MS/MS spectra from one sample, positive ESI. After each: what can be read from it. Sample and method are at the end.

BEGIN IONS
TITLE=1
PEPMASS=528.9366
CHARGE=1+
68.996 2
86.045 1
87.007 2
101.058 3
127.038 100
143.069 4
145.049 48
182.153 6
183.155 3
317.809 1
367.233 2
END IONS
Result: Small ions: 145.049 C6H9O4+, 127.038 C6H7O3+. It comes off at 408 s.

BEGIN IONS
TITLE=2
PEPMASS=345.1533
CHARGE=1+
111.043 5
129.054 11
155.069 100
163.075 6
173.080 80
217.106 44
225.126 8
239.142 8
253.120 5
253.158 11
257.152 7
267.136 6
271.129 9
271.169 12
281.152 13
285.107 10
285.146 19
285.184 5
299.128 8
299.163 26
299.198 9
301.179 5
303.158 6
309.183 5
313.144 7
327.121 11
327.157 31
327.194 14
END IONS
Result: Ion formula C16H25O8+; adduct and structure open. A better scan would help confirm this. (p = 0.91). It comes off at 393 s.
Assigned peaks: 111.043 C6H7O2+; 129.054 C6H9O3+; 155.069 C8H11O3+; 163.075 C10H11O2+; 173.080 C8H13O4+; 217.106 C10H17O5+

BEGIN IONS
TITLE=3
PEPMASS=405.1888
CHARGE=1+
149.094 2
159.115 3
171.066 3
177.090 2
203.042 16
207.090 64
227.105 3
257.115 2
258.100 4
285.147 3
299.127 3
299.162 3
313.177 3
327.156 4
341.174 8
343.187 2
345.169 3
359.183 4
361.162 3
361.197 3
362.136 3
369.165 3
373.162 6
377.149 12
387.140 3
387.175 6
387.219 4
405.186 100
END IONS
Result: Ion formula C22H29O7+; adduct and structure open. A better scan would help confirm this. It comes off at 407 s.

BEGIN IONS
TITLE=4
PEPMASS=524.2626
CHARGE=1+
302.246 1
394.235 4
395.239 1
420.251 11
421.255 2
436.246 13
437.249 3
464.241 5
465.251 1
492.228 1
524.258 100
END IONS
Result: Best ion formula, uncertain: C30H38NO7+. (p = 0.69). It comes off at 405 s.
Assigned peaks: 302.246 C20H32NO+; 394.235 C25H32NO3+; 420.251 C27H34NO3+; 436.246 C27H34NO4+ (C3H4O3 lost); 464.241 C28H34NO5+ (C2H4O2 lost); 524.258 C30H38NO7+ precursor

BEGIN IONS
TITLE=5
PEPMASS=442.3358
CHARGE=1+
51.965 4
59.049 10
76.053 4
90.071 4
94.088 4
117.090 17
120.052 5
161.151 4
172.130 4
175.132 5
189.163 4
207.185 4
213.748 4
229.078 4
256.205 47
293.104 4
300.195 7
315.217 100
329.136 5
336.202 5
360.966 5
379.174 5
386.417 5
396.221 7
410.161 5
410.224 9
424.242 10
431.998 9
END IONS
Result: Ion formula C21H48NO8+; adduct and structure open. A better scan would help confirm this. It comes off at 391 s.

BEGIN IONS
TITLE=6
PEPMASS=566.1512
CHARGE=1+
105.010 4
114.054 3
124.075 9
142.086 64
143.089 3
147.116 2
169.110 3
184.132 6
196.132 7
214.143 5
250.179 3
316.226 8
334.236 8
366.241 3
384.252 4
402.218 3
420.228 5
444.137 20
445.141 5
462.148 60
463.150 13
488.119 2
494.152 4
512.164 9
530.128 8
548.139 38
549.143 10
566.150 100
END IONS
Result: Losses from the precursor: H2O to 548.139, 2 H2O to 530.128. Small ions: 142.086 C7H12NO2+, 124.075 C7H10NO+. It comes off at 399 s.

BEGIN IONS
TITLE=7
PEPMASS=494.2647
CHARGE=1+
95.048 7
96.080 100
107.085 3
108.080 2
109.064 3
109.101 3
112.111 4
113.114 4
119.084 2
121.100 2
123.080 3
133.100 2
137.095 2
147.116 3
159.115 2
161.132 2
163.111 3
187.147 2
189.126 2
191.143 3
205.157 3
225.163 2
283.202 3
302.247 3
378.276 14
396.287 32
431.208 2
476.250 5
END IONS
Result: Losses from the precursor: H3PO4 to 396.287. Small ions: 96.080 C6H10N+, 95.048 C6H7O+. It comes off at 411 s.

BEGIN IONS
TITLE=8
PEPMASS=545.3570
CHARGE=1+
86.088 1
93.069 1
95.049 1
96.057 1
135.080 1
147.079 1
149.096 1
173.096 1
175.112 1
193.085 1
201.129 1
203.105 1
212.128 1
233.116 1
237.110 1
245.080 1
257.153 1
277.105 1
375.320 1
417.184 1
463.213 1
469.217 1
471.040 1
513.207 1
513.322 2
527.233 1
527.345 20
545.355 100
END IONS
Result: Best ion formula, uncertain: C31H49N2O6+. A better scan would help confirm this. (p = 0.82). It comes off at 393 s.
Assigned peaks: 95.049 C6H7O+; 135.080 C9H11O+; 527.345 C31H47N2O5+ (H2O lost); 545.355 C31H49N2O6+ precursor

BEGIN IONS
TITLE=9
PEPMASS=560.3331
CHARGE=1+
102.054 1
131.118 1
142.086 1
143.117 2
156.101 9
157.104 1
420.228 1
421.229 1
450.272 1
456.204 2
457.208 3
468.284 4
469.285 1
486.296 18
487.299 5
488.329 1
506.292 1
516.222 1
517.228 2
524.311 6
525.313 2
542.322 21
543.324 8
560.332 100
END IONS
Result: Losses from the precursor: H2O to 542.322, 2 H2O to 524.311. Small ions: 143.117 C7H15N2O+. It comes off at 401 s.

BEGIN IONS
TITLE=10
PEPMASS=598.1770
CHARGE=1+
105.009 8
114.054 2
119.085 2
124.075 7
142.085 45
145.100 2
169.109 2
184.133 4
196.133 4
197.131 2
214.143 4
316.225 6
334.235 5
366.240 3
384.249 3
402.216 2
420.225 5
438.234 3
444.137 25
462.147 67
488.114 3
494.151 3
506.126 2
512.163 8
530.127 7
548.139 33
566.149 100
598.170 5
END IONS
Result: Losses from the precursor: CH4O to 566.149. Small ions: 142.085 C7H12NO2+, 124.075 C7H10NO+. It comes off at 403 s.

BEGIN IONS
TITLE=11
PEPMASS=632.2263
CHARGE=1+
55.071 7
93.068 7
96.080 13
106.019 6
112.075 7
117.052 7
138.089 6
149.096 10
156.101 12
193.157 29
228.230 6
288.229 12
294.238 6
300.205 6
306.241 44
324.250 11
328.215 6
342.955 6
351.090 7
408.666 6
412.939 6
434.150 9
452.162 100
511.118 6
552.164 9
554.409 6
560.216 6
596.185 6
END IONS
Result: Losses from the precursor: C6H12O6 to 452.162. Small ions: 156.101 C8H14NO2+, 112.075 C6H10NO+. It comes off at 404 s.

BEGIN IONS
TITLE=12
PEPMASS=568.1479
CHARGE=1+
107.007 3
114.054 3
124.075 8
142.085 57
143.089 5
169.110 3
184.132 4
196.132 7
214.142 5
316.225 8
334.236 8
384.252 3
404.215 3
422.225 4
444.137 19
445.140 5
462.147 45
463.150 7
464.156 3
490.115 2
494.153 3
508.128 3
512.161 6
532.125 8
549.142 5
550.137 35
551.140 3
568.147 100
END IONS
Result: Losses from the precursor: 2 H2O to 532.125. Small ions: 142.085 C7H12NO2+, 124.075 C7H10NO+. It comes off at 398 s.

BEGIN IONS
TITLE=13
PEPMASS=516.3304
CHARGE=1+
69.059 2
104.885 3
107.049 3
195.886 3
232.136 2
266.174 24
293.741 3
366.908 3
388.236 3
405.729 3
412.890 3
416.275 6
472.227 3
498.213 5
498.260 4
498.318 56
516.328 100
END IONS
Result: Ion C30H46NO6+, likely [M+H]+ of C30H45NO6; structure open. A better scan would help confirm this. (p = 0.84). It comes off at 398 s.
Assigned peaks: 107.049 C7H7O+; 266.174 C15H24NO3+; 498.318 C30H44NO5+ (H2O lost); 516.328 C30H46NO6+ precursor

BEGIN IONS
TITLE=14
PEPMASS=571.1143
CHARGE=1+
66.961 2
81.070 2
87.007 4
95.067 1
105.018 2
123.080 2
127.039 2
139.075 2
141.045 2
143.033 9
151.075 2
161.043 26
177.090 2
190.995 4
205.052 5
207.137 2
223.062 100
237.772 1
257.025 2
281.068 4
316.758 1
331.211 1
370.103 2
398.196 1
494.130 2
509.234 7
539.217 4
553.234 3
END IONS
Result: Likely siloxane background ion. (p = 0.95). It comes off at 408 s.

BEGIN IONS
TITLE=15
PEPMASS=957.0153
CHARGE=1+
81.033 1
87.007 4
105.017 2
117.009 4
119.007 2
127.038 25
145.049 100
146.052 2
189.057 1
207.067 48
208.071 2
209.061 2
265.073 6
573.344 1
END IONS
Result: Small ions: 145.049 C6H9O4+, 127.038 C6H7O3+. It comes off at 406 s.

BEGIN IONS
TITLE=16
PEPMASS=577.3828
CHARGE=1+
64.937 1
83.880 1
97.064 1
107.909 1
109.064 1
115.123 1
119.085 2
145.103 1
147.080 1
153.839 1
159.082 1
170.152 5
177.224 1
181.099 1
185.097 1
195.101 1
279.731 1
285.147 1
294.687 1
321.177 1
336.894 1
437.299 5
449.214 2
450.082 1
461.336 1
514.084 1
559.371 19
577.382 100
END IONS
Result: Best ion formula, uncertain: C32H53N2O7+. (p = 0.66). It comes off at 405 s.
Assigned peaks: 97.064 C6H9O+; 109.064 C7H9O+; 119.085 C9H11+; 170.152 C10H20NO+; 285.147 C18H21O3+; 437.299 C24H41N2O5+; 559.371 C32H51N2O6+ (H2O lost); 577.382 C32H53N2O7+ precursor

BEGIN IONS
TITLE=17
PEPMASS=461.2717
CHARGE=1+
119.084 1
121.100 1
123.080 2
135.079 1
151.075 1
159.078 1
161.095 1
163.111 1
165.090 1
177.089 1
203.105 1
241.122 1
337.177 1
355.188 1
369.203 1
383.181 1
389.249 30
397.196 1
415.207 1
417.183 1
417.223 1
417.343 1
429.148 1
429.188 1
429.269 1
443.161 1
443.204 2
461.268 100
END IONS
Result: Ion C21H42NaO9+, likely [M+Na]+ of C21H42O9; structure open. A better scan would help confirm this. (p = 0.91). It comes off at 394 s.
Assigned peaks: 123.080 C8H11O+; 135.079 C9H11O+; 151.075 C9H11O2+; 165.090 C10H13O2+; 203.105 C13H15O2+; 389.249 C18H38NaO7+ (C3H4O2 lost); 461.268 C21H42NaO9+ precursor
Candidates for C21H42O9 [M+Na]+, with the chance of each: CCCCCCOCCOCCOCCOCCOCCOCCOCCC(=O)O (42%); CC(O)COC(C)COC(C)COC(C)COC(C)COC(C)COCCC(=O)O (6%); none of these (52%)

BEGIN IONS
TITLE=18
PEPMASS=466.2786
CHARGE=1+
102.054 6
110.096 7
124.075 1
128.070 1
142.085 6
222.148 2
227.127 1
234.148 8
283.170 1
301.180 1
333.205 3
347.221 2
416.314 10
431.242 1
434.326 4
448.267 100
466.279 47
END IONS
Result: Best ion formula, uncertain: C25H40NO7+. (p = 0.70). It comes off at 395 s.
Assigned peaks: 102.054 C4H8NO2+; 110.096 C7H12N+; 142.085 C7H12NO2+; 234.148 C14H20NO2+; 448.267 C25H38NO6+ (H2O lost); 466.279 C25H40NO7+ precursor

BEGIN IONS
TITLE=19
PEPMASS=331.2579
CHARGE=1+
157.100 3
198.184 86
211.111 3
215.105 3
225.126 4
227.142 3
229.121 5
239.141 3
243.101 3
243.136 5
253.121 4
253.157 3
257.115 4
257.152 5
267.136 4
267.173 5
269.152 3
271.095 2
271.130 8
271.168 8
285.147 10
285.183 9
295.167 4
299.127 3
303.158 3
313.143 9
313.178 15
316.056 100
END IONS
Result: Ion formula C17H35N2O4+; adduct and structure open. A better scan would help confirm this. It comes off at 388 s.

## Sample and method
Source given for the study: environmental samples
Instrument: LTQ Orbitrap Elite
Study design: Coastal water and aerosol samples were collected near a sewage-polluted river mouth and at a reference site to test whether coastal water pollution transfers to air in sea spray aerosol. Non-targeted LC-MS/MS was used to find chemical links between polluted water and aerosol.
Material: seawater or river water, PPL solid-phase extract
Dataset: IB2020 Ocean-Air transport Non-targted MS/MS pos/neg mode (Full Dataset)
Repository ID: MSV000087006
